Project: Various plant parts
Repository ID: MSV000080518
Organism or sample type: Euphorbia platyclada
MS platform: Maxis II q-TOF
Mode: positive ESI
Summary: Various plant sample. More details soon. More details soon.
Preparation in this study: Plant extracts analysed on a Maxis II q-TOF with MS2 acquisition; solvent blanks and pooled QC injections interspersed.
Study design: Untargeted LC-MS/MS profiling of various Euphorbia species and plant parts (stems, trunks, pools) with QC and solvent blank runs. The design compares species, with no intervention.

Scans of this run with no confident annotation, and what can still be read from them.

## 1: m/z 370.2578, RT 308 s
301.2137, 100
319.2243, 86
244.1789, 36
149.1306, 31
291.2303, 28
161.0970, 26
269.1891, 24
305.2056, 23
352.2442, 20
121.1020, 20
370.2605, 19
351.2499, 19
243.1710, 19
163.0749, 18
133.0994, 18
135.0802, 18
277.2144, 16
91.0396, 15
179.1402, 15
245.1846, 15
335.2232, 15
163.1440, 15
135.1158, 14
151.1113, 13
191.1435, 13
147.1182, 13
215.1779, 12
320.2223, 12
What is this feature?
Tentative composition C20H36NO5+. (p = 0.80).
Peak formulas, by exact mass: 370.2605 C20H36NO5+ precursor; 352.2442 C20H34NO4+ (loss of H2O); 335.2232 C20H31O4+ (loss of H2O + NH3); 320.2223 C19H30NO3+ (loss of CH6O2); 291.2303 C19H31O2+ (loss of CH5NO3); 277.2144 C18H29O2+ (loss of C2H7NO3); 269.1891 C19H25O+ (loss of CH11NO4); 243.1710 C17H23O+ (loss of C3H13NO4); 191.1435 C13H19O+ (loss of C7H17NO4); 163.0749 C10H11O2+; 161.0970 C11H13O+; 151.1113 C10H15O+; 147.1182 C11H15+; 135.1158 C10H15+; 135.0802 C9H11O+; 91.0396 C3H7O3+

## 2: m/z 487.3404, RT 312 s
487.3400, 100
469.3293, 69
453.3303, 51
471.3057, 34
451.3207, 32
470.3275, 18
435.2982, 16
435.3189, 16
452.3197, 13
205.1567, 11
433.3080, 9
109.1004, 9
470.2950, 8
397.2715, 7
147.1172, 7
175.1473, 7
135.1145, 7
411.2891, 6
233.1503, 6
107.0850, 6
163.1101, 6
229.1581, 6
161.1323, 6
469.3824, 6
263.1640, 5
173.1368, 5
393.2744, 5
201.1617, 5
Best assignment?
Tentative composition C30H47O5+. (p = 0.85).
Peak formulas, by exact mass: 487.3400 C30H47O5+ precursor; 471.3057 C29H43O5+ (loss of CH4); 469.3293 C30H45O4+ (loss of H2O); 451.3207 C30H43O3+ (loss of 2 H2O); 433.3080 C30H41O2+ (loss of 3 H2O); 411.2891 C27H39O3+ (loss of C3H8O2); 397.2715 C26H37O3+ (loss of C4H10O2); 393.2744 C27H37O2+ (loss of C3H10O3); 263.1640 C16H23O3+; 233.1503 C15H21O2+; 229.1581 C16H21O+; 205.1567 C14H21O+; 201.1617 C15H21+; 175.1473 C13H19+; 163.1101 C11H15O+; 147.1172 C11H15+; 109.1004 C8H13+; 107.0850 C8H11+

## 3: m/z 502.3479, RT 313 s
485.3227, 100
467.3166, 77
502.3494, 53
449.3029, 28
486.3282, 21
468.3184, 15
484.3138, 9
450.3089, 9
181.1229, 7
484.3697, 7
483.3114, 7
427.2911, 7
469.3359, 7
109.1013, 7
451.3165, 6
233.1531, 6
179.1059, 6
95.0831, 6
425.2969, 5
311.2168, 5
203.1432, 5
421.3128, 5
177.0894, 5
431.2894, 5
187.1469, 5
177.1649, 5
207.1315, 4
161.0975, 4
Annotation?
Ion C30H48NO5+, likely [M+NH4]+ of C30H44O5; structure open. (p = 0.82).
Peak formulas, by exact mass: 502.3494 C30H48NO5+ precursor; 485.3227 C30H45O5+ (loss of NH3); 467.3166 C30H43O4+ (loss of H2O + NH3); 449.3029 C30H41O3+ (loss of 2 H2O + NH3); 431.2894 C30H39O2+ (loss of H9NO3); 421.3128 C29H41O2+ (loss of CH7NO3); 233.1531 C15H21O2+; 203.1432 C14H19O+; 187.1469 C14H19+; 181.1229 C11H17O2+; 179.1059 C11H15O2+; 177.0894 C11H13O2+; 161.0975 C11H13O+; 109.1013 C8H13+

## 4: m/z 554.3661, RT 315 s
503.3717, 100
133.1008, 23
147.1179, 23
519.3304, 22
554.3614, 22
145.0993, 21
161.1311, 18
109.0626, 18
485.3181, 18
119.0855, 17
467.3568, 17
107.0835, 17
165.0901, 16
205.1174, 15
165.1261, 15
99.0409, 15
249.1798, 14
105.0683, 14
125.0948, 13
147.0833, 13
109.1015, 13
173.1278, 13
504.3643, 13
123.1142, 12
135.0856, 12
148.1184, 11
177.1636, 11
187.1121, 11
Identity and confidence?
Ion C30H52NO8+, likely [M+NH4]+ of C30H48O8; structure open. A better scan would help confirm this. (p = 0.90).
Peak formulas, by exact mass: 554.3614 C30H52NO8+ precursor; 519.3304 C30H47O7+ (loss of H2O + NH3); 187.1121 C13H15O+; 165.1261 C11H17O+; 165.0901 C10H13O2+; 147.1179 C11H15+; 145.0993 C11H13+; 125.0948 C8H13O+; 119.0855 C9H11+; 109.1015 C8H13+; 107.0835 C8H11+; 105.0683 C8H9+
Structure candidates for C30H48O8 [M+NH4]+, most likely first: Pladienolide B, CCC(O)C(C)C1OC1CC(C)C=CC=C(C)C1OC(=O)CC(O)CCC(C)(O)C(OC(C)=O)C=CC1C, p=0.14; something else, p=0.86

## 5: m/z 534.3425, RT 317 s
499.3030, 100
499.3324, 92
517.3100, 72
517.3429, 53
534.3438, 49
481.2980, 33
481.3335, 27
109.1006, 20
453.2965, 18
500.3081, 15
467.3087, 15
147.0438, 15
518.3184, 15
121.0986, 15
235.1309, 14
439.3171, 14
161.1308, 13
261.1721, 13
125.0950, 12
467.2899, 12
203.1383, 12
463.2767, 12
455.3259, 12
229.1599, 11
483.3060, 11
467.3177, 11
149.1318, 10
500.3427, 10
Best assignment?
Tentative composition C30H48NO7+. (p = 0.85).
Peak formulas, by exact mass: 534.3438 C30H48NO7+ precursor; 517.3100 C30H45O7+ (loss of NH3); 499.3030 C30H43O6+ (loss of H2O + NH3); 481.2980 C30H41O5+ (loss of 2 H2O + NH3); 453.2965 C29H41O4+ (loss of CH7NO3); 439.3171 C29H43O3+ (loss of CH5NO4); 235.1309 C14H19O3+; 229.1599 C16H21O+; 147.0438 C9H7O2+; 125.0950 C8H13O+; 109.1006 C8H13+
Structure candidates for C30H44O7 [M+NH4]+, most likely first: Ganoderic acid A, CC(CC(=O)CC(C)C1CC(O)C2(C)C3=C(C(=O)CC12C)C1(C)CCC(=O)C(C)(C)C1CC3O)C(=O)O, p=0.24; something else, p=0.76

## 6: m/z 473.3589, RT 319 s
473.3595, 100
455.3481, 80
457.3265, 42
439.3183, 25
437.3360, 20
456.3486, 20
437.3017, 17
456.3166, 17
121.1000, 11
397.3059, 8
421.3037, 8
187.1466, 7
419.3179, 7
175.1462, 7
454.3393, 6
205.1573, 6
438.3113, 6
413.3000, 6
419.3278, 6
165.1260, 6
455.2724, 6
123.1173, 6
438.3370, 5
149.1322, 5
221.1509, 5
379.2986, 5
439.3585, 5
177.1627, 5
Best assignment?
Tentative composition C30H49O4+. (p = 0.78).
Peak formulas, by exact mass: 473.3595 C30H49O4+ precursor; 457.3265 C29H45O4+ (loss of CH4); 455.3481 C30H47O3+ (loss of H2O); 439.3183 C29H43O3+ (loss of CH6O); 437.3360 C30H45O2+ (loss of 2 H2O); 419.3278 C30H43O+ (loss of 3 H2O); 419.3179 C26H43O4+ (loss of C4H6); 413.3000 C27H41O3+ (loss of C3H8O); 397.3059 C27H41O2+ (loss of C3H8O2); 379.2986 C27H39O+ (loss of C3H10O3); 221.1509 C14H21O2+; 205.1573 C14H21O+; 187.1466 C14H19+; 175.1462 C13H19+; 165.1260 C11H17O+; 123.1173 C9H15+

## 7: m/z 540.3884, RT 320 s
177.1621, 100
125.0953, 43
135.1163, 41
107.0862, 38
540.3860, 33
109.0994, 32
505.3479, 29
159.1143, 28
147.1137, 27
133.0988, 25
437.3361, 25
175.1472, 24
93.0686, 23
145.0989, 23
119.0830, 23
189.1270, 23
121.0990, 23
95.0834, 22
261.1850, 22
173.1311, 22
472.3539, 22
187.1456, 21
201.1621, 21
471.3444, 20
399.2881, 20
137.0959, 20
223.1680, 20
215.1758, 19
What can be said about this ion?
Ion formula C30H54NO7+; adduct and structure open. A better scan would help confirm this. (p = 0.93).
Peak formulas, by exact mass: 540.3860 C30H54NO7+ precursor; 505.3479 C30H49O6+ (loss of H2O + NH3); 261.1850 C17H25O2+; 223.1680 C14H23O2+; 201.1621 C15H21+; 189.1270 C13H17O+; 187.1456 C14H19+; 175.1472 C13H19+; 173.1311 C13H17+; 137.0959 C9H13O+; 135.1163 C10H15+; 125.0953 C8H13O+; 109.0994 C8H13+; 107.0862 C8H11+; 93.0686 C7H9+

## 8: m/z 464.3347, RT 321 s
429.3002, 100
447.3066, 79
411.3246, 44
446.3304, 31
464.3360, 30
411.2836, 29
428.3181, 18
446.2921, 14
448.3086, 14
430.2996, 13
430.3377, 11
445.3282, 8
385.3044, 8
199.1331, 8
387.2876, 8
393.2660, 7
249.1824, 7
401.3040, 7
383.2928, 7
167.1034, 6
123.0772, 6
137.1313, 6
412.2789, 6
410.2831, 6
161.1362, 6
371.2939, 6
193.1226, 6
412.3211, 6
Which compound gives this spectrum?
Tentative composition C27H46NO5+. (p = 0.63).
Peak formulas, by exact mass: 464.3360 C27H46NO5+ precursor; 447.3066 C27H43O5+ (loss of NH3); 446.3304 C27H44NO4+ (loss of H2O); 429.3002 C27H41O4+ (loss of H2O + NH3); 428.3181 C27H42NO3+ (loss of 2 H2O); 412.2789 C26H38NO3+ (loss of CH8O2); 411.2836 C27H39O3+ (loss of 2 H2O + NH3); 401.3040 C26H41O3+ (loss of CH5NO2); 387.2876 C25H39O3+ (loss of C2H7NO2); 383.2928 C26H39O2+ (loss of CH7NO3); 371.2939 C25H39O2+ (loss of C2H7NO3); 249.1824 C16H25O2+; 199.1331 C11H19O3+; 193.1226 C12H17O2+

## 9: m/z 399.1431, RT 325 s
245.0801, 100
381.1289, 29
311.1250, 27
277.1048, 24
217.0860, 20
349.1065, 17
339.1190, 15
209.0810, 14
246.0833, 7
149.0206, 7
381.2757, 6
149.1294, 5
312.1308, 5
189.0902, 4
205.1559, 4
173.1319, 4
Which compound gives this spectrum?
Ion C22H23O7+, likely [M+H]+ of C22H22O7; structure open. (p = 0.85).
Peak formulas, by exact mass: 381.1289 C22H21O6+ (loss of H2O); 349.1065 C21H17O5+ (loss of CH6O2); 339.1190 C20H19O5+ (loss of C2H4O2); 311.1250 C19H19O4+ (loss of C3H4O3); 277.1048 C15H17O5+ (loss of C7H6O2); 245.0801 C14H13O4+ (loss of C8H10O3); 217.0860 C13H13O3+ (loss of C9H10O4); 209.0810 C11H13O4+ (loss of C11H10O3); 189.0902 C12H13O2+; 173.1319 C13H17+

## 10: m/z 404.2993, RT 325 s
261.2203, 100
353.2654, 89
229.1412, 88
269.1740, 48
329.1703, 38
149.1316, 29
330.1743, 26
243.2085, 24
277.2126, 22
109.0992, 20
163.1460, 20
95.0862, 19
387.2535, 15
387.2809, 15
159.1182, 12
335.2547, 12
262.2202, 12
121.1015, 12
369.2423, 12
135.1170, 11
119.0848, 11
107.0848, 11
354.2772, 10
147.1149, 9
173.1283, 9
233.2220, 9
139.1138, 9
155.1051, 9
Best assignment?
Ion C21H42NO6+, likely [M+NH4]+ of C21H38O6; structure open. (p = 0.88).
Peak formulas, by exact mass: 277.2126 C18H29O2+ (loss of C3H13NO4); 261.2203 C18H29O+ (loss of C3H13NO5); 243.2085 C18H27+ (loss of C3H15NO6); 229.1412 C12H21O4+ (loss of C9H21NO2); 163.1460 C12H19+; 159.1182 C12H15+; 155.1051 C9H15O2+; 147.1149 C11H15+; 135.1170 C10H15+; 119.0848 C9H11+; 109.0992 C8H13+; 107.0848 C8H11+; 95.0862 C7H11+

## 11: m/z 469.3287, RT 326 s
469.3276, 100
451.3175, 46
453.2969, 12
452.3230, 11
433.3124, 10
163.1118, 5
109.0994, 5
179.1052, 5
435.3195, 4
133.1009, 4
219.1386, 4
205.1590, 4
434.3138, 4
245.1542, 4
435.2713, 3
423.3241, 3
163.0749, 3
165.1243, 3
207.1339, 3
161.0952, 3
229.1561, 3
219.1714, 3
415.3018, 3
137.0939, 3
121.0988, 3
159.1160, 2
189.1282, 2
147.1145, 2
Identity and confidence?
Tentative composition C30H45O4+. (p = 0.81).
Peak formulas, by exact mass: 469.3276 C30H45O4+ precursor; 453.2969 C29H41O4+ (loss of CH4); 451.3175 C30H43O3+ (loss of H2O); 433.3124 C30H41O2+ (loss of 2 H2O); 423.3241 C29H43O2+ (loss of CH2O2); 415.3018 C30H39O+ (loss of 3 H2O); 245.1542 C16H21O2+; 229.1561 C16H21O+; 219.1714 C15H23O+; 219.1386 C14H19O2+; 205.1590 C14H21O+; 189.1282 C13H17O+; 179.1052 C11H15O2+; 163.1118 C11H15O+; 163.0749 C10H11O2+; 161.0952 C11H13O+; 159.1160 C12H15+; 109.0994 C8H13+

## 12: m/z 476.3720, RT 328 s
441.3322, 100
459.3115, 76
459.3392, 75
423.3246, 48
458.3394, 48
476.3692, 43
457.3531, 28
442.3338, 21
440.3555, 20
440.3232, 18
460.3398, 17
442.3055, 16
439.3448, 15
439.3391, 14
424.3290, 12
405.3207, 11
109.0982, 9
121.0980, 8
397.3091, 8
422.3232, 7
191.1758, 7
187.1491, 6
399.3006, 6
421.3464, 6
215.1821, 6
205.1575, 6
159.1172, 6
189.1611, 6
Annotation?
Tentative composition C29H50NO4+. (p = 0.76).
Peak formulas, by exact mass: 476.3692 C29H50NO4+ precursor; 441.3322 C29H45O3+ (loss of H2O + NH3); 440.3555 C29H46NO2+ (loss of 2 H2O); 423.3246 C29H43O2+ (loss of 2 H2O + NH3); 422.3232 C25H44NO4+ (loss of C4H6); 397.3091 C27H41O2+ (loss of C2H9NO2); 205.1575 C14H21O+; 187.1491 C14H19+; 159.1172 C12H15+

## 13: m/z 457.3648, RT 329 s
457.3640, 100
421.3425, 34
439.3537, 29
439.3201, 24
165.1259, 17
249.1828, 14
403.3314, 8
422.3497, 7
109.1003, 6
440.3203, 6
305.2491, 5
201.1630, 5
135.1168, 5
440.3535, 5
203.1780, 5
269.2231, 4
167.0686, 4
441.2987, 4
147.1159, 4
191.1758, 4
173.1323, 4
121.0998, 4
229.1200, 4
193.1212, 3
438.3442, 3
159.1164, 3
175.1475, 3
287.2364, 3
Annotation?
Ion C30H49O3+, likely [M+H]+ of C30H48O3; structure open. (p = 0.85).
Peak formulas, by exact mass: 457.3640 C30H49O3+ precursor; 439.3537 C30H47O2+ (loss of H2O); 421.3425 C30H45O+ (loss of 2 H2O); 403.3314 C30H43+ (loss of 3 H2O); 305.2491 C20H33O2+ (loss of C10H16O); 287.2364 C20H31O+ (loss of C10H18O2); 269.2231 C20H29+ (loss of C10H20O3); 249.1828 C16H25O2+; 229.1200 C15H17O2+; 201.1630 C15H21+; 193.1212 C12H17O2+; 175.1475 C13H19+; 173.1323 C13H17+; 167.0686 C9H11O3+; 165.1259 C11H17O+; 159.1164 C12H15+; 147.1159 C11H15+; 135.1168 C10H15+; 109.1003 C8H13+

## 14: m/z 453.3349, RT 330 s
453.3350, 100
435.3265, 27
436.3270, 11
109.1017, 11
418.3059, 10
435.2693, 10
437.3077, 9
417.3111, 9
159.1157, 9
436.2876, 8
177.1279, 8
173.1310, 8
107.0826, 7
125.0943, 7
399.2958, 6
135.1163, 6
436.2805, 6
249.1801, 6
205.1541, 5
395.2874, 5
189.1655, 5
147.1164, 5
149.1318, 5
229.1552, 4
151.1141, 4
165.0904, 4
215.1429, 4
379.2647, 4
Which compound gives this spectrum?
Tentative composition C30H45O3+. (p = 0.81).
Peak formulas, by exact mass: 453.3350 C30H45O3+ precursor; 437.3077 C29H41O3+ (loss of CH4); 435.3265 C30H43O2+ (loss of H2O); 417.3111 C30H41O+ (loss of 2 H2O); 379.2647 C26H35O2+ (loss of C4H10O); 215.1429 C15H19O+; 177.1279 C12H17O+; 173.1310 C13H17+; 165.0904 C10H13O2+; 159.1157 C12H15+; 147.1164 C11H15+; 135.1163 C10H15+; 125.0943 C8H13O+; 109.1017 C8H13+

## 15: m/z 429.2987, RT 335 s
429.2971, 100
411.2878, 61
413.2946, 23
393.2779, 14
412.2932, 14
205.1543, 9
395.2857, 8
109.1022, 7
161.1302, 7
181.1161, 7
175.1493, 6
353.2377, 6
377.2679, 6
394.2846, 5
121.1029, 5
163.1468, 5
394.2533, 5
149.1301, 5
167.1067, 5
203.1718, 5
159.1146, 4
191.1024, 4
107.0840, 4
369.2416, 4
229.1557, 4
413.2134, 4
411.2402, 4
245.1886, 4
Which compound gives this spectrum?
Tentative composition C27H41O4+. (p = 0.54).
Peak formulas, by exact mass: 429.2971 C27H41O4+ precursor; 411.2878 C27H39O3+ (loss of H2O); 393.2779 C27H37O2+ (loss of 2 H2O); 377.2679 C23H37O4+ (loss of C4H4); 369.2416 C24H33O3+ (loss of C3H8O); 245.1886 C17H25O+ (loss of C10H16O3); 229.1557 C16H21O+; 175.1493 C13H19+; 167.1067 C10H15O2+; 163.1468 C12H19+; 159.1146 C12H15+; 109.1022 C8H13+; 107.0840 C8H11+

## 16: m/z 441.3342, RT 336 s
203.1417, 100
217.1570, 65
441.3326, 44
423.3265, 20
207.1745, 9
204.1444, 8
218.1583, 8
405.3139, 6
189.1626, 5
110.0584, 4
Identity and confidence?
Ion C29H45O3+, likely [M+H]+ of C29H44O3; structure open. Class: Prenol lipids. (p = 0.71).
Peak formulas, by exact mass: 441.3326 C29H45O3+ precursor; 423.3265 C29H43O2+ (loss of H2O); 405.3139 C29H41O+ (loss of 2 H2O); 217.1570 C15H21O+; 207.1745 C14H23O+; 203.1417 C14H19O+
Structure candidates for C29H44O3 [M+H]+, most likely first: CC1(C)CCC2=C(C1)C1=CCC3C4(C)CCC(O)C(C)(CO)C4CCC3(C)C1(C)CC2=O (in silico), p=0.11; CC1(C)CCC2=C(C1)C1(C)CCC3C(C)(CCC4C(C)(C)C(O)C(O)CC34C)C1=CC2=O, p=0.04; something else, p=0.85

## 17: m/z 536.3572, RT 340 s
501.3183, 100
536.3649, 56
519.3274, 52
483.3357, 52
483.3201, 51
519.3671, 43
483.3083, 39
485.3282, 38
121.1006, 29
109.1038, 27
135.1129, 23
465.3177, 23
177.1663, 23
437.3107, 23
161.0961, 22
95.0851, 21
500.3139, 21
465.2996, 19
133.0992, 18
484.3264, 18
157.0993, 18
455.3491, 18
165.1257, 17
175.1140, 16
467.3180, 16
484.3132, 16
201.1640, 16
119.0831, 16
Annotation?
Losses from the precursor: NH3 to 519.3274, H2O + NH3 to 501.3183. Formula candidates: C30H50NO7+, score 0.85. Assuming C30H50NO7+: main product ions: 519.3274 C30H47O7+, 501.3183 C30H45O6+, 483.3357 C27H47O7+, 483.3083 C30H43O5+, 465.3177 C27H45O6+, 465.2996 C30H41O4+, 201.1640 C15H21+, 165.1257 C11H17O+, 161.0961 C11H13O+, 157.0993 C12H13+, 95.0851 C7H11+.

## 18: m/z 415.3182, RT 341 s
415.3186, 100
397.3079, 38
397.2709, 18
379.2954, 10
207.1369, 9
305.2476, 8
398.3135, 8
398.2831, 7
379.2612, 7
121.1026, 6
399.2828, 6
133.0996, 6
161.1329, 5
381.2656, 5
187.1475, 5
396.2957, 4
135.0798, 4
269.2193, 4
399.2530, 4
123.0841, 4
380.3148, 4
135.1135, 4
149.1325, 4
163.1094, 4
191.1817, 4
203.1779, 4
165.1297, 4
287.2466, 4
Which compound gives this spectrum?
Tentative composition C27H43O3+. (p = 0.59).
Peak formulas, by exact mass: 415.3186 C27H43O3+ precursor; 397.3079 C27H41O2+ (loss of H2O); 379.2954 C27H39O+ (loss of 2 H2O); 305.2476 C20H33O2+ (loss of C7H10O); 207.1369 C13H19O2+; 187.1475 C14H19+; 135.0798 C9H11O+

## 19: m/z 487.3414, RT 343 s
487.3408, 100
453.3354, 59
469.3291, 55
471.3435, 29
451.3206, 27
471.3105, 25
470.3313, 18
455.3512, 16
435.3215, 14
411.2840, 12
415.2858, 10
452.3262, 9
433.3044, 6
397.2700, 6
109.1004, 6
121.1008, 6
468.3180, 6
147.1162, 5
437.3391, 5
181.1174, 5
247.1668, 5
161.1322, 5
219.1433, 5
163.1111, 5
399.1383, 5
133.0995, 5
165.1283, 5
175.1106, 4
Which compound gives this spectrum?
Ion formula C30H47O5+; adduct and structure open. (p = 0.91).
Peak formulas, by exact mass: 487.3408 C30H47O5+ precursor; 471.3105 C29H43O5+ (loss of CH4); 469.3291 C30H45O4+ (loss of H2O); 451.3206 C30H43O3+ (loss of 2 H2O); 433.3044 C30H41O2+ (loss of 3 H2O); 415.2858 C26H39O4+ (loss of C4H8O); 411.2840 C27H39O3+ (loss of C3H8O2); 397.2700 C26H37O3+ (loss of C4H10O2); 247.1668 C16H23O2+; 175.1106 C12H15O+; 165.1283 C11H17O+; 163.1111 C11H15O+; 147.1162 C11H15+; 109.1004 C8H13+
